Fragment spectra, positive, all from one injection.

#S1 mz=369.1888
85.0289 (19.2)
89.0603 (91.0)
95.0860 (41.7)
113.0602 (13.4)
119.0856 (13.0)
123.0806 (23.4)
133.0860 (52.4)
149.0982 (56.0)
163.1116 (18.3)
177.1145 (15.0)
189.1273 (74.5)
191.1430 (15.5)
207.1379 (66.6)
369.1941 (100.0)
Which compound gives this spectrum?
Fragments with one fitting formula: 163.1116 C11H15O+, 119.0856 C9H11+, 113.0602 C6H9O2+, 95.0860 C7H11+, 89.0603 C4H9O2+, 85.0289 C4H5O2+. Elutes at 120 s.

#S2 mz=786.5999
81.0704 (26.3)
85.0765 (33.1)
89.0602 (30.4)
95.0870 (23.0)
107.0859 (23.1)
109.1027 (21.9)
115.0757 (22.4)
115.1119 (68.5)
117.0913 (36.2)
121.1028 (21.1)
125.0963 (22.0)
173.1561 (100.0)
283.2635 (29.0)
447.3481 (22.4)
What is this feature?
Ion formula probably C44H85NO8P+. Elutes at 348 s.

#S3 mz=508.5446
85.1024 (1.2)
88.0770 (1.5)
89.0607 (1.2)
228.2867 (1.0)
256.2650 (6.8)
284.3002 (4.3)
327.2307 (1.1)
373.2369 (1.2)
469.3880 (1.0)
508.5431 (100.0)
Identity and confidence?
Ion formula probably C34H70NO+. Elutes at 423 s.

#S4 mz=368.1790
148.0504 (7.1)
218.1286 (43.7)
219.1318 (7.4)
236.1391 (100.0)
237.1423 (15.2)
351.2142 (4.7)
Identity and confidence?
Ranked ion formulas (unconfirmed): C15H27N3NaO6+ (score 0.09, explains 73%). Elutes at 148 s.

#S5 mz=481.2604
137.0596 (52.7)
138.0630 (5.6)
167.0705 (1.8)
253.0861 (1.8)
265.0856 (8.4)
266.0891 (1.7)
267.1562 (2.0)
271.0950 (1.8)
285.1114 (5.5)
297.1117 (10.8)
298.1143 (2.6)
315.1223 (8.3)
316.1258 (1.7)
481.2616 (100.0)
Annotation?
Ion formula probably C20H42NaO11+. This ion alone may not settle the call. Estimated probability 0.53. Elutes at 136 s.
Fragment ions: 137.0596 C8H9O2+; 481.2616 C20H42NaO11+ (precursor)

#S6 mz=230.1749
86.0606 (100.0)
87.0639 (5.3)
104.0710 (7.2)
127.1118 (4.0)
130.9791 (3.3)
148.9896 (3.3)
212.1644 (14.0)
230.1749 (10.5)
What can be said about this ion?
Tentatively Gly-C10:0, CCCCCCCCCC(=O)NCC(=O)O or a related isomer (C12H23NO3, [M+H]+). Likely class: Carboxylic acids and derivatives. Estimated probability 0.66. Elutes at 222 s.
Fragment ions: 86.0606 C4H8NO+; 104.0710 C4H10NO2+; 127.1118 C8H15O+; 212.1644 C12H22NO2+ (loss of H2O); 230.1749 C12H24NO3+ (precursor)
Structure candidates for C12H23NO3 [M+H]+, most likely first: GABA-C8:0, CCCCCCCC(=O)NCCCC(=O)O 23%; Gly-C10:0, CCCCCCCCCC(=O)NCC(=O)O 4%; other 73%

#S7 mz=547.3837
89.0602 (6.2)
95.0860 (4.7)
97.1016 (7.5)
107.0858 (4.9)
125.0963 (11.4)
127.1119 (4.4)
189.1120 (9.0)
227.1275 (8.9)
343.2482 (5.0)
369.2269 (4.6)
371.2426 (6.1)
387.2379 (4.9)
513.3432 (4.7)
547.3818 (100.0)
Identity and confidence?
Ion C27H56NaO9+, likely [M+Na]+ of C27H56O9; structure open. Likely class: Organooxygen compounds. This ion alone may not settle the call. Estimated probability 0.85. Elutes at 324 s.
Fragment ions: 89.0602 C4H9O2+; 95.0860 C7H11+; 97.1016 C7H13+; 107.0858 C8H11+; 127.1119 C8H15O+; 189.1120 C9H17O4+; 227.1275 C12H19O4+; 547.3818 C27H56NaO9+ (precursor)

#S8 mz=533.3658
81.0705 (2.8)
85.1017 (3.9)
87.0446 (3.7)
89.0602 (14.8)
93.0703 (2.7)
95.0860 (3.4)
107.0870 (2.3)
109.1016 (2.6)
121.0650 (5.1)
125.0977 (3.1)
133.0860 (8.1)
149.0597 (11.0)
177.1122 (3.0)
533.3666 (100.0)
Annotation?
Ion C26H54NaO9+, likely [M+Na]+ of C26H54O9; structure open. This ion alone may not settle the call. Estimated probability 0.70. Elutes at 314 s.
Fragment ions: 81.0705 C6H9+; 85.1017 C6H13+; 87.0446 C4H7O2+; 89.0602 C4H9O2+; 93.0703 C7H9+; 95.0860 C7H11+; 109.1016 C8H13+; 121.0650 C8H9O+; 149.0597 C9H9O2+; 177.1122 C8H17O4+; 533.3666 C26H54NaO9+ (precursor)

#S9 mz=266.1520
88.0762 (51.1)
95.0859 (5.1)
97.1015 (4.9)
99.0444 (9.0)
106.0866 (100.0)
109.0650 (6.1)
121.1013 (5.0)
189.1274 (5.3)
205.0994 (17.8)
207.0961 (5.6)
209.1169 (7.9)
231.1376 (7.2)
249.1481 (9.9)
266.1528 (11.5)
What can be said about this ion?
Fragments with one fitting formula: 109.0650 C7H9O+, 106.0866 C4H12NO2+, 99.0444 C5H7O2+, 95.0859 C7H11+, 88.0762 C4H10NO+. Elutes at 195 s.

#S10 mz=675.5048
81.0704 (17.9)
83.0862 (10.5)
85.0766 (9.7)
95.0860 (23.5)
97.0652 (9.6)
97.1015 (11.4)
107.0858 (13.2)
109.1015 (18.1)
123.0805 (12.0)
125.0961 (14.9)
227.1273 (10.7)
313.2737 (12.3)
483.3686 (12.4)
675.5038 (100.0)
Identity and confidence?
Fragments with one fitting formula: 109.1015 C8H13+, 107.0858 C8H11+, 97.1015 C7H13+, 97.0652 C6H9O+, 95.0860 C7H11+, 85.0766 C4H9N2+, 81.0704 C6H9+. Ranked ion formulas (unconfirmed): C38H67N4O6+ (score 0.20, explains 95%). Elutes at 351 s.

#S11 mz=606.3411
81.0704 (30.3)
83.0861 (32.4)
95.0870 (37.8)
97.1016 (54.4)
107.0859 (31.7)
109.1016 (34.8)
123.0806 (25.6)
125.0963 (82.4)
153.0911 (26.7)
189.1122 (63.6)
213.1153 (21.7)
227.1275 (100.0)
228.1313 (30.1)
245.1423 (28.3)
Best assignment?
Fragments with one fitting formula: 109.1016 C8H13+, 107.0859 C8H11+, 97.1016 C7H13+, 83.0861 C6H11+, 81.0704 C6H9+. Elutes at 292 s.

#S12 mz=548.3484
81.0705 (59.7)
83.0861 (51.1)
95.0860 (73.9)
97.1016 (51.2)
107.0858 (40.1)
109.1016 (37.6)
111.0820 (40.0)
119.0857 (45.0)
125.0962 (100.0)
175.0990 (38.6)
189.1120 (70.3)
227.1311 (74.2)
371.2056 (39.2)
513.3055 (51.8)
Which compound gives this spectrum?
Fragments with one fitting formula: 119.0857 C9H11+, 109.1016 C8H13+, 107.0858 C8H11+, 97.1016 C7H13+, 95.0860 C7H11+, 83.0861 C6H11+, 81.0705 C6H9+. Elutes at 288 s.

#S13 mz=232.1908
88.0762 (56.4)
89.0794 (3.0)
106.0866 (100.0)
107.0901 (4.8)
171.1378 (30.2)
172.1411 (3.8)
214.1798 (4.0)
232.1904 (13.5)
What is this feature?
Likely N,N-bis(2-hydroxyethyl)octanamide, CCCCCCCC(=O)N(CCO)CCO (C12H25NO3, [M+H]+). Likely class: Fatty Acyls. Estimated probability 0.78. Elutes at 200 s.
Fragment ions: 88.0762 C4H10NO+; 106.0866 C4H12NO2+ from *N(CCO)CCO; 171.1378 C10H19O2+ (loss of C2H7NO); 232.1904 C12H26NO3+ (precursor)
Structure candidates for C12H25NO3 [M+H]+, most likely first: N,N-bis(2-hydroxyethyl)octanamide, CCCCCCCC(=O)N(CCO)CCO 78%; other 22%

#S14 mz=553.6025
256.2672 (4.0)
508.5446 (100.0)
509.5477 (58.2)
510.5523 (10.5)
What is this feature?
Ion C36H77N2O+, likely [M+NH4]+ of C36H73NO; structure open. Estimated probability 0.71. Elutes at 401 s.
Fragment ions: 508.5446 C34H70NO+ (loss of C2H7N)
Structure candidates for C36H73NO [M+NH4]+, most likely first: N-octadecyloctadecanamide, CCCCCCCCCCCCCCCCCCNC(=O)CCCCCCCCCCCCCCCCC 11%; CCCCCCCCCCCCCCCCCCCCNC(=O)CCCCCCCCCCCCCCC (in silico) 10%; other 79%

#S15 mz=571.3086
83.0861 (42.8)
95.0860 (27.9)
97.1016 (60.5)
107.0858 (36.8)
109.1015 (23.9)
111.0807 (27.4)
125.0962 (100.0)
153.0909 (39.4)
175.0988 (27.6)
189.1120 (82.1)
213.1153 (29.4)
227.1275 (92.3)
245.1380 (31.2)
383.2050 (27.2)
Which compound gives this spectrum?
Ion formula probably C29H47O11+. This ion alone may not settle the call. Estimated probability 0.60. Elutes at 286 s.
Fragment ions: 83.0861 C6H11+; 95.0860 C7H11+; 97.1016 C7H13+; 107.0858 C8H11+; 109.1015 C8H13+; 111.0807 C7H11O+; 189.1120 C9H17O4+; 227.1275 C12H19O4+; 245.1380 C12H21O5+

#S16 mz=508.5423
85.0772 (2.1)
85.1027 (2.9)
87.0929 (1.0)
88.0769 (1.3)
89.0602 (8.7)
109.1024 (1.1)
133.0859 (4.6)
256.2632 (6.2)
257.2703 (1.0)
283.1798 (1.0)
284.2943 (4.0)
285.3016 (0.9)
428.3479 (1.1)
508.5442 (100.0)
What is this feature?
Fragments with one fitting formula: 89.0602 C4H9O2+. Elutes at 375 s.

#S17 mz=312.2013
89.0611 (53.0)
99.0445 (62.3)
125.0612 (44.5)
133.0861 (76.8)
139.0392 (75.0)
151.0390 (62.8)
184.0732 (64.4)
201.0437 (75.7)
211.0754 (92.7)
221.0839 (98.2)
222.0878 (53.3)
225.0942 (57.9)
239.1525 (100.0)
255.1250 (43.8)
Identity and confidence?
Fragments with one fitting formula: 99.0445 C5H7O2+. Elutes at 106 s.

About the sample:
Species named by the depositors: Bike
Acquired on: Q Exactive
Preparation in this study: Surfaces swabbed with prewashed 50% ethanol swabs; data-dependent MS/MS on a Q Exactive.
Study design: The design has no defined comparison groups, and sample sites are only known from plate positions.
Setting: bike and helmet surfaces
Extract: 50% ethanol swab
Material: swab of bike, helmet or lock surface
Study: Wide MS Course Human Habitat Group 1
